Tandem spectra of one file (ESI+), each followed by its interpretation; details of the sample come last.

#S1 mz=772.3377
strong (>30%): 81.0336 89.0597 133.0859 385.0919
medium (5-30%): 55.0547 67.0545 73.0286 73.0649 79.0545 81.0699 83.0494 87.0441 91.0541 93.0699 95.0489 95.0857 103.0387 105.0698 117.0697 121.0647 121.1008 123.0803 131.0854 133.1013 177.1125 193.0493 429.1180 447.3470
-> Ion C36H54NO17+, likely [M+NH4]+ of C36H50O17; structure open. This scan alone may not settle the call. Confidence 0.70. Elutes at 4.8 min.
Fragment ions: 55.0547 C4H7+ | 67.0545 C5H7+ | 73.0286 C3H5O2+ | 73.0649 C4H9O+ | 79.0545 C6H7+ | 81.0336 C5H5O+ | 81.0699 C6H9+ | 83.0494 C5H7O+ | 87.0441 C4H7O2+ | 89.0597 C4H9O2+ | 91.0541 C7H7+ | 93.0699 C7H9+ | 95.0489 C6H7O+ | 95.0857 C7H11+ | 103.0387 C4H7O3+ | 105.0698 C8H9+ | 117.0697 C9H9+ | 121.0647 C8H9O+ | 121.1008 C9H13+ | 123.0803 C8H11O+ | 131.0854 C10H11+ | 177.1125 C8H17O4+ | 193.0493 C10H9O4+ | 385.0919 C20H17O8+ | 447.3470 C28H47O4+

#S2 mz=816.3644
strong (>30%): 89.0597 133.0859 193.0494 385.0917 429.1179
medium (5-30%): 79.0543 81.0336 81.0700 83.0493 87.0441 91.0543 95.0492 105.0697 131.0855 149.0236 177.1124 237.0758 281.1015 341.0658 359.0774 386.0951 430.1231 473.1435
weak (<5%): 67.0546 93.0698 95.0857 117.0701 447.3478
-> Ion C38H58NO18+, likely [M+NH4]+ of C38H54O18; structure open. Confidence 0.78. Elutes at 4.8 min.
Fragment ions: 67.0546 C5H7+ | 79.0543 C6H7+ | 81.0336 C5H5O+ | 81.0700 C6H9+ | 83.0493 C5H7O+ | 87.0441 C4H7O2+ | 89.0597 C4H9O2+ | 91.0543 C7H7+ | 93.0698 C7H9+ | 95.0492 C6H7O+ | 95.0857 C7H11+ | 105.0697 C8H9+ | 131.0855 C10H11+ | 149.0236 C8H5O3+ | 177.1124 C8H17O4+ | 193.0494 C10H9O4+ | 237.0758 C12H13O5+ | 281.1015 C14H17O6+ | 341.0658 C18H13O7+ | 359.0774 C18H15O8+ | 385.0917 C20H17O8+ | 429.1179 C22H21O9+ | 447.3478 C28H47O4+

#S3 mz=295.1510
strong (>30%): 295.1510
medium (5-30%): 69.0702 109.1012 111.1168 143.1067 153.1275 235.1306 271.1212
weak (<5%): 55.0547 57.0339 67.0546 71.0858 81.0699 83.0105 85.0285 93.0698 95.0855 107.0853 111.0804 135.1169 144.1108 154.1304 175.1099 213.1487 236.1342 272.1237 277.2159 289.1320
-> Ion C14H24NaO5+, likely [M+Na]+ of C14H24O5; structure open. Confidence 0.77. Elutes at 4.8 min.
Fragment ions: 55.0547 C4H7+ | 57.0339 C3H5O+ | 67.0546 C5H7+ | 69.0702 C5H9+ | 71.0858 C5H11+ | 81.0699 C6H9+ | 83.0105 C2H4NaO2+ | 85.0285 C4H5O2+ | 93.0698 C7H9+ | 95.0855 C7H11+ | 107.0853 C8H11+ loss of C6H13NaO5 | 109.1012 C8H13+ loss of C6H11NaO5 | 111.0804 C7H11O+ loss of C7H13NaO4 | 111.1168 C8H15+ loss of C6H9NaO5 | 135.1169 C10H15+ loss of C4H9NaO5 | 143.1067 C8H15O2+ loss of C6H9NaO3 | 153.1275 C10H17O+ loss of C4H7NaO4 | 175.1099 C10H16NaO+ loss of C4H8O4 | 213.1487 C12H21O3+ loss of C2H3NaO2 | 235.1306 C12H20NaO3+ loss of C2H4O2 | 295.1510 precursor

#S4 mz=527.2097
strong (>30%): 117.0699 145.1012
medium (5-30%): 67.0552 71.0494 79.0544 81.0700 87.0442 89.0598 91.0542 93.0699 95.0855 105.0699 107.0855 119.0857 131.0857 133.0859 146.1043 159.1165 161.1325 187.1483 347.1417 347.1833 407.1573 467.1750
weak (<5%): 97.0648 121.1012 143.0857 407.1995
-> Small ions: 161.1325 C12H17+, 159.1165 C12H15+, 145.1012 C11H13+, 131.0857 C10H11+, 119.0857 C9H11+, 117.0699 C9H9+, 107.0855 C8H11+, 105.0699 C8H9+, 95.0855 C7H11+, 93.0699 C7H9+, 91.0542 C7H7+, 89.0598 C4H9O2+, 87.0442 C4H7O2+, 81.0700 C6H9+, 79.0544 C6H7+, 71.0494 C4H7O+. Often a marker: 91.0542 (benzyl or tropylium), 89.0598 (polyethylene glycol unit); isomers are possible. Elutes at 4.8 min.

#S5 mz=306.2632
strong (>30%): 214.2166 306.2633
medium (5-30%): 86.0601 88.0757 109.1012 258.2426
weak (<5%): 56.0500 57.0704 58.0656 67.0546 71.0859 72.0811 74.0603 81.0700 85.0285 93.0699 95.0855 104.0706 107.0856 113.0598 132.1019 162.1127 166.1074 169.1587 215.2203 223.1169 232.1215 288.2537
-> Best ion formula, uncertain: C16H36NO4+. The call may need more than this one scan. Confidence 0.63. Elutes at 4.8 min.
Ranked candidates for C16H35NO4 [M+H]+: 2-hydroxy-N,N-bis(2-hydroxyethyl)dodecan-1-amine oxide, CCCCCCCCCCC(O)C[N+]([O-])(CCO)CCO, p=0.09 | [O-][N+](CCO)(CCO)CCCCCCCCCCCCO (in silico), p=0.07 | not listed, p=0.84
Fragment ions: 56.0500 C3H6N+ | 57.0704 C4H9+ | 58.0656 C3H8N+ | 67.0546 C5H7+ | 72.0811 C4H10N+ | 74.0603 C3H8NO+ | 81.0700 C6H9+ | 85.0285 C4H5O2+ | 86.0601 C4H8NO+ | 88.0757 C4H10NO+ | 95.0855 C7H11+ | 104.0706 C4H10NO2+ | 107.0856 C8H11+ loss of C8H25NO4 | 109.1012 C8H13+ loss of C8H23NO4 | 113.0598 C6H9O2+ loss of C10H27NO2 | 132.1019 C6H14NO2+ loss of C10H22O2 | 162.1127 C7H16NO3+ loss of C9H20O | 166.1074 C6H16NO4+ loss of C10H20 | 214.2166 C13H28NO+ loss of C3H8O3 | 258.2426 C15H32NO2+ loss of CH4O2 | 288.2537 C16H34NO3+ loss of H2O | 306.2633 precursor

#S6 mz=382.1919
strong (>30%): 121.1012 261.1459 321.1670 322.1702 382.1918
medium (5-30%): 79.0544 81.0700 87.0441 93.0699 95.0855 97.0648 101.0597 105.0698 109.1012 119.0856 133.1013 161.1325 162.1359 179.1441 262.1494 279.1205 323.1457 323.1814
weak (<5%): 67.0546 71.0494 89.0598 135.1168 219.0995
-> Ion C18H30NaO7+, likely [M+Na]+ of C18H30O7; structure open. What was isolated is the M+1 isotope of that ion. Confidence 0.85. Elutes at 4.8 min.

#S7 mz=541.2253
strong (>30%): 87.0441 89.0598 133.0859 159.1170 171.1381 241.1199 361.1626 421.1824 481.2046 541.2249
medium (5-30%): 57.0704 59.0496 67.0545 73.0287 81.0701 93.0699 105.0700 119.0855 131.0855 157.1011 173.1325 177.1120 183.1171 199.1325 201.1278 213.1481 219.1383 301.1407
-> Best ion formula, uncertain: C24H38NaO12+. Confidence 0.52. Elutes at 4.8 min.
Fragment ions: 57.0704 C4H9+ | 59.0496 C3H7O+ | 67.0545 C5H7+ | 73.0287 C3H5O2+ | 81.0701 C6H9+ | 87.0441 C4H7O2+ | 89.0598 C4H9O2+ | 93.0699 C7H9+ | 105.0700 C8H9+ | 119.0855 C9H11+ | 131.0855 C10H11+ | 157.1011 C12H13+ | 159.1170 C12H15+ | 171.1381 C10H19O2+ | 173.1325 C13H17+ | 177.1120 C8H17O4+ | 183.1171 C14H15+ | 199.1325 C11H19O3+ | 201.1278 C14H17O+ | 213.1481 C12H21O3+ | 219.1383 C14H19O2+ | 241.1199 C14H18NaO2+ | 301.1407 C16H22NaO4+ | 361.1626 C18H26NaO6+ loss of C6H12O6 | 421.1824 C20H30NaO8+ loss of C4H8O4 | 481.2046 C22H34NaO10+ loss of C2H4O2 | 541.2249 precursor

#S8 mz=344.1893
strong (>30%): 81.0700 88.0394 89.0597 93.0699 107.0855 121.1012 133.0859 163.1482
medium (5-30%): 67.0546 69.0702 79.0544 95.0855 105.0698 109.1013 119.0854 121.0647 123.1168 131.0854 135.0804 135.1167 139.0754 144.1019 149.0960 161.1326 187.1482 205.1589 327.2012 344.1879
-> Ion C17H30NO4S+, likely [M+H]+ of C17H29NO4S; structure open. Confidence 0.72. Elutes at 4.8 min.
Fragment ions: 67.0546 C5H7+ | 69.0702 C5H9+ | 79.0544 C6H7+ | 81.0700 C6H9+ | 88.0394 C3H6NO2+ | 93.0699 C7H9+ | 95.0855 C7H11+ | 105.0698 C8H9+ | 107.0855 C8H11+ | 109.1013 C8H13+ | 119.0854 C9H11+ | 121.0647 C8H9O+ | 121.1012 C9H13+ | 123.1168 C9H15+ | 131.0854 C10H11+ | 135.0804 C9H11O+ | 135.1167 C10H15+ | 139.0754 C8H11O2+ | 144.1019 C7H14NO2+ | 149.0960 C10H13O+ loss of C7H17NO3S | 161.1326 C12H17+ loss of C5H13NO4S | 163.1482 C12H19+ loss of C5H11NO4S | 187.1482 C14H19+ loss of C3H11NO4S | 205.1589 C14H21O+ loss of C3H9NO3S | 344.1879 precursor

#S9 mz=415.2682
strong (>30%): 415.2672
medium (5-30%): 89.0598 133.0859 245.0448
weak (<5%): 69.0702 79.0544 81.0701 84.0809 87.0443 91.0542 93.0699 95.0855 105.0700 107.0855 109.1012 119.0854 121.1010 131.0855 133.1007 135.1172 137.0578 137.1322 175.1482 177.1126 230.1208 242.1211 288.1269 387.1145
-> Small ions: 137.1322 C10H17+, 135.1172 C10H15+, 131.0855 C10H11+, 121.1010 C9H13+, 119.0854 C9H11+, 109.1012 C8H13+, 107.0855 C8H11+, 105.0700 C8H9+, 95.0855 C7H11+, 93.0699 C7H9+, 91.0542 C7H7+, 89.0598 C4H9O2+, 87.0443 C4H7O2+, 84.0809 C5H10N+, 81.0701 C6H9+, 79.0544 C6H7+, 69.0702 C5H9+. Often a marker: 89.0598 (polyethylene glycol unit); isomers are possible. Elutes at 4.8 min.

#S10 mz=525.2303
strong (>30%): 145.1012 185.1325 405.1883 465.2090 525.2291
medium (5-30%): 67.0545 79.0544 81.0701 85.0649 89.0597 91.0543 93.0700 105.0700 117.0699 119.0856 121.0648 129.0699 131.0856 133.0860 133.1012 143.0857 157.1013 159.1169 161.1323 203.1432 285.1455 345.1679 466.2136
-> Ion C24H38NaO11+, likely [M+Na]+ of C24H38O11; structure open. Confidence 0.78. Elutes at 4.8 min.
Fragment ions: 67.0545 C5H7+ | 79.0544 C6H7+ | 81.0701 C6H9+ | 85.0649 C5H9O+ | 89.0597 C4H9O2+ | 91.0543 C7H7+ | 93.0700 C7H9+ | 105.0700 C8H9+ | 117.0699 C9H9+ | 119.0856 C9H11+ | 121.0648 C8H9O+ | 129.0699 C10H9+ | 131.0856 C10H11+ | 143.0857 C11H11+ | 145.1012 C11H13+ | 157.1013 C12H13+ | 159.1169 C12H15+ | 161.1323 C12H17+ | 185.1325 C14H17+ | 203.1432 C14H19O+ | 285.1455 C16H22NaO3+ | 345.1679 C18H26NaO5+ loss of C6H12O6 | 405.1883 C20H30NaO7+ loss of C4H8O4 | 465.2090 C22H34NaO9+ loss of C2H4O2 | 525.2291 precursor

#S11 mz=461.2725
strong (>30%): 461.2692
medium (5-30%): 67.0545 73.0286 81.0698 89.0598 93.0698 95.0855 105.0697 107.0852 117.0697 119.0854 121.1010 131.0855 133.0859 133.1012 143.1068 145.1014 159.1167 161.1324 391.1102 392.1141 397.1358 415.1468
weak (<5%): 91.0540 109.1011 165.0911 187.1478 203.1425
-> Small ions: 161.1324 C12H17+, 159.1167 C12H15+, 145.1014 C11H13+, 143.1068 C8H15O2+, 131.0855 C10H11+, 121.1010 C9H13+, 119.0854 C9H11+, 117.0697 C9H9+, 109.1011 C8H13+, 107.0852 C8H11+, 105.0697 C8H9+, 95.0855 C7H11+, 93.0698 C7H9+, 91.0540 C7H7+, 89.0598 C4H9O2+, 81.0698 C6H9+, 73.0286 C3H5O2+, 67.0545 C5H7+. Often a marker: 91.0540 (benzyl or tropylium), 89.0598 (polyethylene glycol unit); isomers are possible. Elutes at 4.8 min.

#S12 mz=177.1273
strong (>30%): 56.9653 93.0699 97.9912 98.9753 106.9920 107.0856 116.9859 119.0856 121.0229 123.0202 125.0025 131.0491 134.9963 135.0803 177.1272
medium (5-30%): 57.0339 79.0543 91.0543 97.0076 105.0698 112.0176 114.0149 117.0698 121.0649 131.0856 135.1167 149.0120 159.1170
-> The ion is C12H17O+. Much of the strong signal is not assigned to this ion. Elutes at 4.8 min.

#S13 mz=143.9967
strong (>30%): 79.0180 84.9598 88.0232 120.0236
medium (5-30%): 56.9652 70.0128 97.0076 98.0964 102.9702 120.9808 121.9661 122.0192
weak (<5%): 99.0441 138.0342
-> Small ions: 79.0180 C5H3O+. Elutes at 4.8 min.

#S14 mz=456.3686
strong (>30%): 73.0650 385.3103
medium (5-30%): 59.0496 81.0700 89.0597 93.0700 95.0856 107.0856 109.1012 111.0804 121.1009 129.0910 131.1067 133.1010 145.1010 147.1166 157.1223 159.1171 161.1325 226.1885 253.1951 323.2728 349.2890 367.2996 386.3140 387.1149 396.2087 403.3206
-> Tentatively CC(CCC(O)CCO)C1CCC2C3C(O)CC4CC(O)CCC4(C)C3CC(O)C12C or a related isomer (C26H46O5, [M+NH4]+). Likely class: Steroids and steroid derivatives. Confidence 0.56. Elutes at 4.8 min.
Ranked candidates for C26H46O5 [M+NH4]+: CC(O)C(O)CCC(C)C1CCC2C3C(O)CC4CC(O)CCC4(C)C3CC(O)C12C, p=0.12 | CC(CCC(O)C(O)CO)C1CCC2C3C(O)CC4CC(O)CCC4(C)C3CCC12C (in silico), p=0.05 | CC(CCC(O)CCO)C1CCC2C3C(O)CC4CC(O)CCC4(C)C3CC(O)C12C, p=0.04 | not listed, p=0.79
Fragment ions: 59.0496 C3H7O+ | 73.0650 C4H9O+ | 81.0700 C6H9+ | 93.0700 C7H9+ | 95.0856 C7H11+ | 107.0856 C8H11+ | 109.1012 C8H13+ | 111.0804 C7H11O+ | 121.1009 C9H13+ | 129.0910 C7H13O2+ | 131.1067 C7H15O2+ | 145.1010 C11H13+ | 147.1166 C11H15+ | 157.1223 C9H17O2+ | 159.1171 C12H15+ | 161.1325 C12H17+ | 323.2728 C24H35+ loss of C2H15NO5 | 367.2996 C26H39O+ loss of H11NO4 | 385.3103 C26H41O2+ loss of H9NO3 | 403.3206 C26H43O3+ loss of 2 H2O + NH3

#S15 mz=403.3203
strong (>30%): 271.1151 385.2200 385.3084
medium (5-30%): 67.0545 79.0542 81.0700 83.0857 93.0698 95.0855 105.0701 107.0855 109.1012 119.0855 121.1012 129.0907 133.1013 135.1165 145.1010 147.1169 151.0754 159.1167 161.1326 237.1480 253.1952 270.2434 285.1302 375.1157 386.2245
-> The ion is C26H43O3+. Elutes at 4.8 min.

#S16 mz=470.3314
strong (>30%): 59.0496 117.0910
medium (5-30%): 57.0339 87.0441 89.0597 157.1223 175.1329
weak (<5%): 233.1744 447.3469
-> Best ion formula, uncertain: C22H48NO9+. Confidence 0.72. Elutes at 4.9 min.
Fragment ions: 57.0339 C3H5O+ | 59.0496 C3H7O+ | 87.0441 C4H7O2+ | 89.0597 C4H9O2+ | 117.0910 C6H13O2+ | 157.1223 C9H17O2+ | 175.1329 C9H19O3+

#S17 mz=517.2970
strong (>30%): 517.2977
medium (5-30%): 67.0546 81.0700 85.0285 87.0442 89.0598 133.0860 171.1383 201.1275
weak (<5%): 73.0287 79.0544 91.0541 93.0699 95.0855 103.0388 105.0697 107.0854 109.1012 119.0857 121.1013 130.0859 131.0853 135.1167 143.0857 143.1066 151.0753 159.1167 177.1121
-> Small ions: 171.1383 C10H19O2+, 159.1167 C12H15+, 143.1066 C8H15O2+, 143.0857 C11H11+, 135.1167 C10H15+, 131.0853 C10H11+, 130.0859 C6H12NO2+, 121.1013 C9H13+, 119.0857 C9H11+, 109.1012 C8H13+, 107.0854 C8H11+, 105.0697 C8H9+, 103.0388 C4H7O3+, 95.0855 C7H11+, 93.0699 C7H9+, 91.0541 C7H7+, 89.0598 C4H9O2+, 87.0442 C4H7O2+, 85.0285 C4H5O2+, 81.0700 C6H9+, 79.0544 C6H7+, 73.0287 C3H5O2+, 67.0546 C5H7+. Often a marker: 91.0541 (benzyl or tropylium), 89.0598 (polyethylene glycol unit); isomers are possible. Elutes at 4.9 min.

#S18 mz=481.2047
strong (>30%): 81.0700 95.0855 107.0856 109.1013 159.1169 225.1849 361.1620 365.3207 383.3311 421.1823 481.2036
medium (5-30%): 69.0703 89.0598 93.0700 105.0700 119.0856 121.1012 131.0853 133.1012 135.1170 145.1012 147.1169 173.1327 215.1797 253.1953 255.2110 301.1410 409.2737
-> Ion C22H34NaO10+, likely [M+Na]+ of C22H34O10; structure open. Confidence 0.95. Elutes at 4.9 min.
Fragment ions: 69.0703 C5H9+ | 81.0700 C6H9+ | 89.0598 C4H9O2+ | 93.0700 C7H9+ | 95.0855 C7H11+ | 105.0700 C8H9+ | 107.0856 C8H11+ | 109.1013 C8H13+ | 119.0856 C9H11+ | 121.1012 C9H13+ | 131.0853 C10H11+ | 135.1170 C10H15+ | 145.1012 C11H13+ | 147.1169 C11H15+ | 159.1169 C12H15+ | 173.1327 C13H17+ | 215.1797 C16H23+ | 225.1849 C14H25O2+ | 253.1953 C19H25+ | 255.2110 C19H27+ | 301.1410 C16H22NaO4+ loss of C6H12O6 | 361.1620 C18H26NaO6+ loss of C4H8O4 | 421.1823 C20H30NaO8+ loss of C2H4O2 | 481.2036 precursor

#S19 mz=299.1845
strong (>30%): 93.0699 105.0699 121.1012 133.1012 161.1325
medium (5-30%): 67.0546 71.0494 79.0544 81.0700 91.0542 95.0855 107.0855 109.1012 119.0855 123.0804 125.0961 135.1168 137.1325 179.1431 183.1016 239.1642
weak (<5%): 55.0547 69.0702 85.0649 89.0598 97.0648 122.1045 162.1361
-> Ion C16H27O5+, likely [M+H]+ of C16H26O5; structure open. Confidence 0.75. Elutes at 4.9 min.
Fragment ions: 67.0546 C5H7+ | 71.0494 C4H7O+ | 79.0544 C6H7+ | 81.0700 C6H9+ | 91.0542 C7H7+ | 93.0699 C7H9+ | 95.0855 C7H11+ | 97.0648 C6H9O+ | 105.0699 C8H9+ loss of C8H18O5 | 107.0855 C8H11+ loss of C8H16O5 | 109.1012 C8H13+ loss of C8H14O5 | 119.0855 C9H11+ loss of C7H16O5 | 121.1012 C9H13+ loss of C7H14O5 | 123.0804 C8H11O+ loss of C8H16O4 | 125.0961 C8H13O+ loss of C8H14O4 | 135.1168 C10H15+ loss of C6H12O5 | 137.1325 C10H17+ loss of C6H10O5 | 161.1325 C12H17+ loss of C4H10O5 | 179.1431 C12H19O+ loss of C4H8O4 | 183.1016 C10H15O3+ loss of C6H12O2 | 239.1642 C14H23O3+ loss of C2H4O2

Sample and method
Organism: Homo sapiens
Instrument: Q Exactive
Study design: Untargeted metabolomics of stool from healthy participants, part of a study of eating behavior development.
Sample metadata: method: C18 RP-UHPLC, Q Exactive, positive mode; material: stool; clinical group: healthy; extract: ethanol-water (9:1)
Title: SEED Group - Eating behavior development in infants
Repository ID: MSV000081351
